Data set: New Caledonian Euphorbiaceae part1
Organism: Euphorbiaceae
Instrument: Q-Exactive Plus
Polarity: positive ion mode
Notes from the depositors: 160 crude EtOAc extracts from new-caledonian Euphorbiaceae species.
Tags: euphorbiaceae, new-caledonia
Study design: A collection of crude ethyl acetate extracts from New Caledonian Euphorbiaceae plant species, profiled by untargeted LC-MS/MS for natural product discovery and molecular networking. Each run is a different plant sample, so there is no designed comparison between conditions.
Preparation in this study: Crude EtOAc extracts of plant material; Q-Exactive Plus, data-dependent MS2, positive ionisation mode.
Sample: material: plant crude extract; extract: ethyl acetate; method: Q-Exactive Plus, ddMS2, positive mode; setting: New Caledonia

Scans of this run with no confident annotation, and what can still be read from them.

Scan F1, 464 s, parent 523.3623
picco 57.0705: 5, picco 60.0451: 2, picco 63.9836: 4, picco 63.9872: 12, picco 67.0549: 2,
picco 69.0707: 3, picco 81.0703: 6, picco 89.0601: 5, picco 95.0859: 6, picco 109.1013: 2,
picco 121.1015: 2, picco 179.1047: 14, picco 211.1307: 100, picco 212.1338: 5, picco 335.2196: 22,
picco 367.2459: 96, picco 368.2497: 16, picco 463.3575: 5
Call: Fragments with one fitting formula: 95.0859 C7H11+, 81.0703 C6H9+. No formula scored well. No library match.

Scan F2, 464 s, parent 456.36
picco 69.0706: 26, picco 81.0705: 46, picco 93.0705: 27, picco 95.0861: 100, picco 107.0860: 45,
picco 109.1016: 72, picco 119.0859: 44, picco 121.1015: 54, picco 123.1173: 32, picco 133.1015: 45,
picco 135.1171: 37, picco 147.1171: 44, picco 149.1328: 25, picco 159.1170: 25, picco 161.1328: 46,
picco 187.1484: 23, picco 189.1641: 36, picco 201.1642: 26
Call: Fragments with one fitting formula: 161.1328 C12H17+, 159.1170 C12H15+, 149.1328 C11H17+, 119.0859 C9H11+, 109.1016 C8H13+, 107.0860 C8H11+, 95.0861 C7H11+, 93.0705 C7H9+, 81.0705 C6H9+, 69.0706 C5H9+. No formula scored well. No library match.

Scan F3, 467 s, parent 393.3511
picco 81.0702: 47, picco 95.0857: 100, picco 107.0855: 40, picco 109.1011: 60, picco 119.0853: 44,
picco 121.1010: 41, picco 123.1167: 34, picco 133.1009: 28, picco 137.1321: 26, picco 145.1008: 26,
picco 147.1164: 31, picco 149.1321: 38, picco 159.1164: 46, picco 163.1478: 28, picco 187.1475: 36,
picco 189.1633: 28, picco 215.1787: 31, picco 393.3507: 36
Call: Fragments with one fitting formula: 163.1478 C12H19+, 159.1164 C12H15+, 149.1321 C11H17+, 145.1008 C11H13+, 137.1321 C10H17+, 119.0853 C9H11+, 109.1011 C8H13+, 107.0855 C8H11+, 95.0857 C7H11+, 81.0702 C6H9+. No formula scored well. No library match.
